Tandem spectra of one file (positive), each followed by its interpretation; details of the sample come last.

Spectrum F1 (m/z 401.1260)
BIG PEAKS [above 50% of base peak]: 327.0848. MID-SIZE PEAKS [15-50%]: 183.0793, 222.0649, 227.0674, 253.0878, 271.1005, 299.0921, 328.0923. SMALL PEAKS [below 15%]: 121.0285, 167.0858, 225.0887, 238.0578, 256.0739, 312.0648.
Ion formula probably C21H21O8+. Retention time: 2.8 min.
Peak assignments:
- 121.0285 C7H5O2+
- 167.0858 C13H11+
- 183.0793 C13H11O+
- 225.0887 C15H13O2+ loss of C6H8O6
- 253.0878 C16H13O3+ loss of C5H8O5
- 299.0921 C17H15O5+ loss of C4H6O3
- 327.0848 C18H15O6+ loss of C3H6O2

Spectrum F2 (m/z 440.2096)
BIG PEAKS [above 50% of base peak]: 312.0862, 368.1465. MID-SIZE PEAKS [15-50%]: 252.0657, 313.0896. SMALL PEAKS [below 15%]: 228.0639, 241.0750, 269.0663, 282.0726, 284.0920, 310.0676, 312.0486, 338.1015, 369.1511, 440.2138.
Likely formula C25H29NO6 ([M+H]+, ion C25H30NO6+). This scan alone may not settle the call. Retention time: 2.9 min.
Peak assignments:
- 228.0639 C13H10NO3+
- 252.0657 C15H10NO3+ loss of C10H20O3
- 284.0920 C16H14NO4+ loss of C9H16O2
- 310.0676 C17H12NO5+ loss of C8H18O
- 312.0486 C16H10NO6+ loss of C9H20
- 312.0862 C17H14NO5+ loss of C8H16O
- 338.1015 C19H16NO5+ loss of C6H14O
- 368.1465 C21H22NO5+ loss of C4H8O

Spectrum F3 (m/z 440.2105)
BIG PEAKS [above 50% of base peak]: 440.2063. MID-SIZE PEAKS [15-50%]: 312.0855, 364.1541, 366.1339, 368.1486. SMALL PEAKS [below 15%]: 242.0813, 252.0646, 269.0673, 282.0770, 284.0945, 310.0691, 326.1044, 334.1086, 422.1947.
Likely formula C25H29NO6 ([M+H]+, ion C25H30NO6+). Retention time: 3.0 min.
Peak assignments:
- 242.0813 C14H12NO3+ loss of C11H18O3
- 252.0646 C15H10NO3+ loss of C10H20O3
- 282.0770 C16H12NO4+ loss of C9H18O2
- 284.0945 C16H14NO4+ loss of C9H16O2
- 310.0691 C17H12NO5+ loss of C8H18O
- 312.0855 C17H14NO5+ loss of C8H16O
- 326.1044 C18H16NO5+ loss of C7H14O
- 364.1541 C22H22NO4+ loss of C3H8O2
- 366.1339 C21H20NO5+ loss of C4H10O
- 368.1486 C21H22NO5+ loss of C4H8O
- 422.1947 C25H28NO5+ loss of H2O
- 440.2063 C25H30NO6+ precursor

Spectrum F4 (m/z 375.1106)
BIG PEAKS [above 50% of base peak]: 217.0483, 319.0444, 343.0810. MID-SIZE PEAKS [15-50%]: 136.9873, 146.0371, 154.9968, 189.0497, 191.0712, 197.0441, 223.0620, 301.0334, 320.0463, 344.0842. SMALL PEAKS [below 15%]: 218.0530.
Likely metal adduct ion. Retention time: 3.0 min.

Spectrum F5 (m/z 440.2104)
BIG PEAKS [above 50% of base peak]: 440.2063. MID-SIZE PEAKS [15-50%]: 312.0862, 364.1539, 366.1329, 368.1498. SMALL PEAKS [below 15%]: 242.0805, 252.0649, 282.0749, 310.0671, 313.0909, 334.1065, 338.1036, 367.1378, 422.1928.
Likely formula C25H29NO6 ([M+H]+, ion C25H30NO6+). Retention time: 3.0 min.
Peak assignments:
- 242.0805 C14H12NO3+ loss of C11H18O3
- 252.0649 C15H10NO3+ loss of C10H20O3
- 282.0749 C16H12NO4+ loss of C9H18O2
- 312.0862 C17H14NO5+ loss of C8H16O
- 338.1036 C19H16NO5+ loss of C6H14O
- 364.1539 C22H22NO4+ loss of C3H8O2
- 366.1329 C21H20NO5+ loss of C4H10O
- 368.1498 C21H22NO5+ loss of C4H8O
- 422.1928 C25H28NO5+ loss of H2O
- 440.2063 C25H30NO6+ precursor

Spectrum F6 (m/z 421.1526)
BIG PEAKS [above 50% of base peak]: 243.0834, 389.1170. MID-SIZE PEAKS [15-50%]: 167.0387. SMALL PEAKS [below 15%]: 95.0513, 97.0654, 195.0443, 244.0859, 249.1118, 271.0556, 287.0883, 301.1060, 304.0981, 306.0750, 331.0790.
Ion formula probably C21H25O9+. Some main peaks are unassigned, so the spectrum may be mixed. Retention time: 3.1 min.

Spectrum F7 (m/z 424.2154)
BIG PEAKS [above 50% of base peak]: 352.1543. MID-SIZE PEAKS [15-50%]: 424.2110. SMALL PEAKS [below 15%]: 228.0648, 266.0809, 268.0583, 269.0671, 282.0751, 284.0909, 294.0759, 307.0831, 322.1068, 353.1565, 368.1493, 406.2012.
Ion formula probably C25H30NO5+. Retention time: 3.2 min.
Peak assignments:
- 228.0648 C13H10NO3+ loss of C12H20O2
- 268.0583 C15H10NO4+ loss of C10H20O
- 282.0751 C16H12NO4+ loss of C9H18O
- 284.0909 C16H14NO4+ loss of C9H16O
- 294.0759 C17H12NO4+ loss of C8H18O
- 322.1068 C19H16NO4+ loss of C6H14O
- 352.1543 C21H22NO4+ loss of C4H8O
- 368.1493 C21H22NO5+ loss of C4H8
- 406.2012 C25H28NO4+ loss of H2O
- 424.2110 C25H30NO5+ precursor

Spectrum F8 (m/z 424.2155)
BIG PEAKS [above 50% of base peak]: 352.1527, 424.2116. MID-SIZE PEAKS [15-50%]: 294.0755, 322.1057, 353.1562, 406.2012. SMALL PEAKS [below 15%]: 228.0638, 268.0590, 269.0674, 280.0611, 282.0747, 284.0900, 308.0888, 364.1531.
Ion formula probably C25H30NO5+. Retention time: 3.3 min.
Peak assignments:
- 228.0638 C13H10NO3+ loss of C12H20O2
- 268.0590 C15H10NO4+ loss of C10H20O
- 280.0611 C16H10NO4+ loss of C9H20O
- 282.0747 C16H12NO4+ loss of C9H18O
- 284.0900 C16H14NO4+ loss of C9H16O
- 294.0755 C17H12NO4+ loss of C8H18O
- 308.0888 C18H14NO4+ loss of C7H16O
- 322.1057 C19H16NO4+ loss of C6H14O
- 352.1527 C21H22NO4+ loss of C4H8O
- 364.1531 C22H22NO4+ loss of C3H8O
- 406.2012 C25H28NO4+ loss of H2O
- 424.2116 C25H30NO5+ precursor

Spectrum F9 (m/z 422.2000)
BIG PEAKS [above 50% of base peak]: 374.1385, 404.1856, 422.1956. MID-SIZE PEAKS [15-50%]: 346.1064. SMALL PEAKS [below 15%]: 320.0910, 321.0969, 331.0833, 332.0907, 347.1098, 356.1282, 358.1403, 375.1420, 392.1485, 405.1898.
Likely formula C25H27NO5 ([M+H]+, ion C25H28NO5+). Retention time: 3.5 min.
Peak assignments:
- 320.0910 C19H14NO4+ loss of C6H14O
- 356.1282 C23H18NO3+ loss of C2H10O2
- 358.1403 C23H20NO3+ loss of C2H8O2
- 374.1385 C23H20NO4+ loss of C2H8O
- 392.1485 C23H22NO5+ loss of C2H6
- 404.1856 C25H26NO4+ loss of H2O
- 422.1956 C25H28NO5+ precursor

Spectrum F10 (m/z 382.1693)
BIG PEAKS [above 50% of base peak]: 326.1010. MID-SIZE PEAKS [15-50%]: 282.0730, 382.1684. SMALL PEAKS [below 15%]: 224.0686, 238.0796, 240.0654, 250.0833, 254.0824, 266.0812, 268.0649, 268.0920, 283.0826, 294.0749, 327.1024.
Likely metal adduct ion. Retention time: 3.6 min.

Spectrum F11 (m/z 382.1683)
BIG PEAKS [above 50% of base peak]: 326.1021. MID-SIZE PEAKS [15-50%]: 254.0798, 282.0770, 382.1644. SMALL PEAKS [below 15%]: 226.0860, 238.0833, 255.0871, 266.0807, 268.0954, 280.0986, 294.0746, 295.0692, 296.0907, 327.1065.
Likely metal adduct ion. Retention time: 3.7 min.

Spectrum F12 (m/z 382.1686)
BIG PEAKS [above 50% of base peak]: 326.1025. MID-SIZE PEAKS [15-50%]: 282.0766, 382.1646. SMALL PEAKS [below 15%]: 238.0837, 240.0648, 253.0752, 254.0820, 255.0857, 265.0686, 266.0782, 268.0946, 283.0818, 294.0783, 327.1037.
Likely metal adduct ion. Retention time: 3.7 min.

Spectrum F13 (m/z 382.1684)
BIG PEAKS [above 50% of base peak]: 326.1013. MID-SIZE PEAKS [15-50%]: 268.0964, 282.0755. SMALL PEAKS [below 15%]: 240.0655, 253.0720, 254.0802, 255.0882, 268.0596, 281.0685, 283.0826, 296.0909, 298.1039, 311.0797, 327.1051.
Likely metal adduct ion. Retention time: 3.9 min.

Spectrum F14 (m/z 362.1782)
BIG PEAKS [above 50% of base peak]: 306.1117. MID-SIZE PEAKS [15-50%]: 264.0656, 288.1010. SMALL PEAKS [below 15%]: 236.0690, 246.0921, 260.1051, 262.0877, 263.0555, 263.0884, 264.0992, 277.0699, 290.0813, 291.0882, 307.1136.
Likely formula C23H23NO3 ([M+H]+, ion C23H24NO3+). Retention time: 4.4 min.
Peak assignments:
- 236.0690 C15H10NO2+ loss of C8H14O
- 246.0921 C17H12NO+ loss of C6H12O2
- 262.0877 C17H12NO2+ loss of C6H12O
- 263.0884 C21H11+ loss of C2H13NO3
- 264.0656 C16H10NO3+ loss of C7H14
- 264.0992 C17H14NO2+ loss of C6H10O
- 288.1010 C19H14NO2+ loss of C4H10O
- 290.0813 C18H12NO3+ loss of C5H12
- 306.1117 C19H16NO3+ loss of C4H8

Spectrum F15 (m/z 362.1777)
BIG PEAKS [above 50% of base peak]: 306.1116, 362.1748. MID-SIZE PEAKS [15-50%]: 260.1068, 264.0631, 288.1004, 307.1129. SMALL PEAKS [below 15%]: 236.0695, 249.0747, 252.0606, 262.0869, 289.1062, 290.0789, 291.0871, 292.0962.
Likely formula C23H23NO3 ([M+H]+, ion C23H24NO3+). Retention time: 4.5 min.
Peak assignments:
- 236.0695 C15H10NO2+ loss of C8H14O
- 260.1068 C18H14NO+ loss of C5H10O2
- 262.0869 C17H12NO2+ loss of C6H12O
- 264.0631 C16H10NO3+ loss of C7H14
- 288.1004 C19H14NO2+ loss of C4H10O
- 290.0789 C18H12NO3+ loss of C5H12
- 292.0962 C18H14NO3+ loss of C5H10
- 306.1116 C19H16NO3+ loss of C4H8
- 362.1748 C23H24NO3+ precursor

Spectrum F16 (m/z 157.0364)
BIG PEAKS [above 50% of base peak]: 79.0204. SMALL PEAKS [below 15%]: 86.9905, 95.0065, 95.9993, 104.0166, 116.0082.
Composition C4H13O2S2+; not identified further. This scan alone may not settle the call. Retention time: 8.0 min.
Peak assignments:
- 79.0204 C2H7OS+ loss of C2H6OS

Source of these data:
MS platform: Maxis II HD Bruker q-TOF
Run type: standard
Material: methyl 2-(4,5-dihydroxy-6-methoxy-3,6-dimethyl-2-oxocyclohex-3-en-1-yl)oxy-4-hydroxy-3,6-dimethylbenzoate
Study: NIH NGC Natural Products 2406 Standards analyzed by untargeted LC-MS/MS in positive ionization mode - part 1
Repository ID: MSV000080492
